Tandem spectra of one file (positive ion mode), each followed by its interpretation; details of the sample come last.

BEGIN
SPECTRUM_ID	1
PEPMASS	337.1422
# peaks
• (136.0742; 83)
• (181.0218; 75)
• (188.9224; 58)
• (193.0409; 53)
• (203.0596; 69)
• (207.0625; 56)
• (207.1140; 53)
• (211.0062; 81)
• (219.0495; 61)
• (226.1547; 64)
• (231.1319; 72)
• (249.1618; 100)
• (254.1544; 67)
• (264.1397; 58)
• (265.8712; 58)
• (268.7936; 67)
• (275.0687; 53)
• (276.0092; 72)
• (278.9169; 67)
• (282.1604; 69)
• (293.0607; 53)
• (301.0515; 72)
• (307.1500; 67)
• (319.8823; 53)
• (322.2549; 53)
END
Best ion formula, uncertain: C19H22NaO4+. This ion alone may not settle the call. Eluted at 0.8 min.

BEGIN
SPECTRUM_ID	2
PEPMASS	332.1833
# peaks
• (105.0340; 15) <C7H5O+>
• (149.0593; 100) <C9H9O2+>
• (150.0629; 12)
END
Best ion formula, uncertain: C19H26NO4+. This scan alone may not settle the call. Eluted at 0.9 min.

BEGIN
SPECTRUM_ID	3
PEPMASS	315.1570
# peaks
• (105.0333; 32) <C7H5O+>
• (106.0372; 4)
• (106.9771; 4)
• (107.0368; 4)
• (114.0936; 5)
• (126.9784; 4)
• (142.9596; 4)
• (149.0594; 100) <C9H9O2+>
• (150.0616; 17)
• (151.0682; 4)
• (155.0578; 4)
• (157.0796; 4)
• (165.0370; 4)
• (179.0350; 4)
• (183.1014; 4)
• (197.0118; 3)
• (228.1620; 5)
• (235.1154; 4)
• (236.0797; 5)
• (238.1125; 4)
• (264.8002; 4)
• (274.0418; 4)
• (281.0570; 5)
• (303.9122; 5)
END
Best ion formula, uncertain: C19H23O4+. This scan alone may not settle the call. Eluted at 1.4 min.
Ranked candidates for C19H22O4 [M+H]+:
  2-(4-butoxyphenoxy)ethyl benzoate, CCCCOc1ccc(OCCOC(=O)c2ccccc2)cc1 (0.08)
  2-[1-(4-ethylphenoxy)ethoxy]ethyl benzoate, CCc1ccc(OC(C)OCCOC(=O)c2ccccc2)cc1 (0.03)
  2-[2-(1-phenylethoxy)ethoxy]ethyl benzoate, CC(OCCOCCOC(=O)c1ccccc1)c1ccccc1 (0.03)
  something else (0.86)

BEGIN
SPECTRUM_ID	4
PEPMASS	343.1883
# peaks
• (104.9002; 5)
• (105.0335; 60) <C7H5O+>
• (106.0381; 5)
• (117.0668; 5)
• (135.0414; 5)
• (150.9901; 4)
• (163.0751; 100) <C10H11O2+>
• (164.0776; 28)
• (165.0777; 4)
• (166.0809; 4)
• (170.0553; 6)
• (171.0861; 5)
• (180.0875; 5)
• (181.0833; 4) <C10H13O3+>
• (182.8649; 4)
• (183.0990; 75) <C10H15O3+>
• (184.1052; 7)
• (233.0835; 4)
• (235.0820; 4)
• (255.0596; 4)
• (273.9498; 6)
• (278.1052; 5)
• (283.1777; 4)
• (285.2088; 4)
• (311.1749; 5)
• (325.1859; 5)
• (326.0362; 4)
• (341.2589; 7)
END
Best ion formula, uncertain: C21H27O4+. Eluted at 1.5 min.

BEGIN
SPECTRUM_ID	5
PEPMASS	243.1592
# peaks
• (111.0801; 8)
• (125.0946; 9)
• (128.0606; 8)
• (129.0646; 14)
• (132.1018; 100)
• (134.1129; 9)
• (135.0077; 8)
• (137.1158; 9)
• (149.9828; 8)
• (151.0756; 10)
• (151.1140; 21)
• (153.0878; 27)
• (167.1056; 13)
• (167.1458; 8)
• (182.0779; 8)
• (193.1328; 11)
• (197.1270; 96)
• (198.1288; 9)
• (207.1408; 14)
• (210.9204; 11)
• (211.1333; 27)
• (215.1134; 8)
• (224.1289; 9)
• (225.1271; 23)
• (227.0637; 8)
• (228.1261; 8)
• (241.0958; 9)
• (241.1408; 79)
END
Best ion formula, uncertain: C13H23O4+. This ion alone may not settle the call. Some main peaks are unassigned, so the spectrum may be mixed. Eluted at 2.3 min.

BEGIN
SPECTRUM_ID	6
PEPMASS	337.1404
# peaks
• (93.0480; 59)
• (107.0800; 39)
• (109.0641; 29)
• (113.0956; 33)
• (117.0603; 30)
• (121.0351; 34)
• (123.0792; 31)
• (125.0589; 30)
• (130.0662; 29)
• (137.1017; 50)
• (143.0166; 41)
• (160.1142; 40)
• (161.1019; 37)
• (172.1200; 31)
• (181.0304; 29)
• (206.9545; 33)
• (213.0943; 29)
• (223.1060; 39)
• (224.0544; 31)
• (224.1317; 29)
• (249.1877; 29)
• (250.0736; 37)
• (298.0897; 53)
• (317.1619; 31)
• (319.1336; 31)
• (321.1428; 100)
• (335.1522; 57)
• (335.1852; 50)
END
The ion is C19H22NaO4+. This ion alone may not settle the call. Eluted at 2.6 min.

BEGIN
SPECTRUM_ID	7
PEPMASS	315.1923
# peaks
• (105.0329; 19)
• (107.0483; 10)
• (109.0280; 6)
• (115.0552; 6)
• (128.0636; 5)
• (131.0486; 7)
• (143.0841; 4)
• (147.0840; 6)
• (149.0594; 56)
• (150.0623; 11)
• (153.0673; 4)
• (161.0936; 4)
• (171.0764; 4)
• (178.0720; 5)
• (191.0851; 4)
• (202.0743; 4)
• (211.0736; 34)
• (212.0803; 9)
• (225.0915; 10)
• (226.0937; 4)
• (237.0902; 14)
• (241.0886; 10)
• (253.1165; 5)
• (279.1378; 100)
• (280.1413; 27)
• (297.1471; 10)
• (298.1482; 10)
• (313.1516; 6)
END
Likely calcium adduct ion: CaC12H32N2O3Na+. Eluted at 2.7 min.

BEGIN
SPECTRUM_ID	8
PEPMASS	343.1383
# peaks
• (105.0329; 17) <C7H5O+>
• (123.0080; 3)
• (140.0446; 3)
• (145.0495; 4)
• (155.0700; 3)
• (163.0754; 68) <C10H11O2+>
• (164.0770; 5)
• (181.0496; 100)
• (182.0531; 9)
• (199.0594; 8) <C10H7N4O+>
• (325.0910; 23)
• (326.0927; 6)
END
Best ion formula, uncertain: C17H19N4O4+. This scan alone may not settle the call. Eluted at 2.8 min.

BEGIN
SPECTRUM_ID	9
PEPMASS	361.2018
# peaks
• (91.0525; 8) <C7H7+>
• (105.0335; 40) <C7H5O+>
• (106.0350; 11)
• (107.0500; 12) <C7H7O+>
• (115.0768; 8)
• (120.0824; 8)
• (121.0779; 8)
• (125.0945; 8) <C8H13O+>
• (132.0760; 8)
• (137.0614; 19)
• (151.0768; 12)
• (155.0454; 9)
• (163.0754; 100) <C10H11O2+>
• (164.0795; 13)
• (167.0727; 15)
• (181.0838; 22) <C10H13O3+>
• (207.0960; 18)
• (209.0947; 9)
• (219.1855; 10)
• (277.0946; 13)
• (285.1118; 14)
• (299.1272; 8) <C18H19O4+ (loss of C3H10O)>
• (313.1136; 8)
• (315.1241; 13)
• (317.1359; 15) <C18H21O5+ (loss of C3H8)>
• (327.1605; 9) <C20H23O4+ (loss of CH6O)>
• (331.1510; 10) <C19H23O5+ (loss of C2H6)>
• (359.1678; 9)
END
Best ion formula, uncertain: C21H29O5+. Eluted at 2.9 min.

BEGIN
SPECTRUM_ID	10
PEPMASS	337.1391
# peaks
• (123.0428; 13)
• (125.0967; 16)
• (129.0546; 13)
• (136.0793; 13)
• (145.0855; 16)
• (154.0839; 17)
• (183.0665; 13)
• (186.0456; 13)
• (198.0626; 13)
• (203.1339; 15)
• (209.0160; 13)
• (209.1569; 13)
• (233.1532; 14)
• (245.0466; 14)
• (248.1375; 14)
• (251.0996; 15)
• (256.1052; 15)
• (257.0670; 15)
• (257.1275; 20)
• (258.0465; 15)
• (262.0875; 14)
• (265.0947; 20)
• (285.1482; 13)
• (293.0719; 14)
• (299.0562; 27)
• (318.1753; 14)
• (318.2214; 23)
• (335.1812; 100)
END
Best ion formula, uncertain: C19H22NaO4+. This ion alone may not settle the call. Eluted at 3.1 min.

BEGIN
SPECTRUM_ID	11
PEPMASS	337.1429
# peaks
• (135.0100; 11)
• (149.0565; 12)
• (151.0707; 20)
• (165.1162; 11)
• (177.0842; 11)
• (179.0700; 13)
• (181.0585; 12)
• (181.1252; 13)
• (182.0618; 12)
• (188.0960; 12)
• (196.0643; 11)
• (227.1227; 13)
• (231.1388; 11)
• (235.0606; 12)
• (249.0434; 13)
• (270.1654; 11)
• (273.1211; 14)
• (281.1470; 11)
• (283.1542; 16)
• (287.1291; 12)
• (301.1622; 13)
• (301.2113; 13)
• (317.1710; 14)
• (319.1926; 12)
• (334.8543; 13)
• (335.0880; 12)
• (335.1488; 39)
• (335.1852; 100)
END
Best ion formula, uncertain: C19H22NaO4+. This ion alone may not settle the call. Eluted at 3.1 min.

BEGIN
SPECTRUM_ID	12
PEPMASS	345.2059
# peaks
• (94.0436; 7)
• (102.0667; 5)
• (103.0554; 5) <C8H7+>
• (105.0327; 52) <C7H5O+>
• (122.0366; 7)
• (126.0615; 5)
• (133.0624; 12) <C9H9O+>
• (137.0598; 47) <C8H9O2+>
• (138.0635; 5)
• (141.0950; 5)
• (145.0643; 7) <C10H9O+>
• (151.0737; 7) <C9H11O2+>
• (161.0616; 5)
• (163.0748; 100) <C10H11O2+>
• (164.0787; 9)
• (181.0481; 6) <C9H9O4+>
• (183.0477; 5)
• (183.1042; 5)
• (204.1640; 5)
• (220.0980; 5)
• (277.1790; 5) <C17H25O3+ (loss of C4H4O)>
• (295.1338; 14)
• (307.2174; 5)
• (311.0891; 5)
• (311.1868; 12)
• (313.1966; 6)
• (327.1617; 16)
• (327.2183; 5)
END
Best ion formula, uncertain: C21H29O4+. Eluted at 3.2 min.

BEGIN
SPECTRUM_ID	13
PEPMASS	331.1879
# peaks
• (105.0331; 17) <C7H5O+>
• (137.0596; 17) <C8H9O2+>
• (144.0600; 7)
• (149.0595; 100) <C9H9O2+>
• (150.0625; 11)
• (151.0737; 22) <C9H11O2+>
• (152.0625; 6)
• (157.0622; 8) <C11H9O+>
• (163.0776; 9)
• (165.0674; 10) <C13H9+>
• (174.0628; 7)
• (182.0708; 7)
• (189.0915; 11) <C12H13O2+>
• (191.0854; 7)
• (209.0560; 10)
• (210.0627; 7)
• (211.0754; 7)
• (219.0788; 8)
• (222.1005; 7)
• (225.0966; 9)
• (227.1077; 12) <C15H15O2+>
• (255.1013; 8)
• (277.1796; 12) <C17H25O3+ (loss of C3H2O)>
• (285.1113; 18)
• (286.1128; 8)
• (287.1266; 38) <C17H19O4+ (loss of C3H8)>
• (288.1320; 12)
• (313.1429; 13)
END
Best ion formula, uncertain: C20H27O4+. This scan alone may not settle the call. Eluted at 3.3 min.

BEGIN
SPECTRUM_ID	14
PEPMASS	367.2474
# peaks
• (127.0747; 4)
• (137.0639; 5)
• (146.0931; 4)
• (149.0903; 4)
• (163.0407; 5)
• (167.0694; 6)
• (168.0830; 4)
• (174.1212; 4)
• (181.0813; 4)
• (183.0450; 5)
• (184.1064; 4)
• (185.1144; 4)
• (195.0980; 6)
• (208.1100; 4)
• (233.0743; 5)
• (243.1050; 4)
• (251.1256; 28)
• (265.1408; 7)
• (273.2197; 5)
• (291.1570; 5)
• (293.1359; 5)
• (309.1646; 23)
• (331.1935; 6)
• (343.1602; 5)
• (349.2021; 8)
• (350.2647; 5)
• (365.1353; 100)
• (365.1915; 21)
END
Best ion formula, uncertain: C21H35O5+. The call may need more than this one scan. Eluted at 3.3 min.

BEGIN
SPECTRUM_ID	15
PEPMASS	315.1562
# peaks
• (93.0727; 5)
• (105.0336; 45) <C7H5O+>
• (106.0344; 7)
• (107.0888; 4)
• (109.0676; 9)
• (111.0813; 4) <C7H11O+>
• (121.1021; 4) <C9H13+>
• (123.0925; 6)
• (130.0686; 4)
• (135.0817; 4)
• (149.0597; 100) <C9H9O2+>
• (149.1378; 8)
• (150.0629; 15)
• (167.1422; 8) <C11H19O+>
• (178.0284; 4)
• (188.0879; 4)
• (191.1047; 5) <C12H15O2+>
• (209.1183; 7) <C12H17O3+>
• (215.0357; 5)
• (225.0496; 4)
• (237.0855; 4)
• (254.0798; 6)
• (277.1213; 5)
• (279.1419; 11)
• (279.2270; 4)
• (293.1506; 10)
• (293.1777; 4)
• (299.2238; 5)
END
Best ion formula, uncertain: C19H23O4+. This scan alone may not settle the call. Eluted at 3.4 min.

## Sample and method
Organism: Homo sapiens
Instrument: maXis
Material: skin swab
Dataset: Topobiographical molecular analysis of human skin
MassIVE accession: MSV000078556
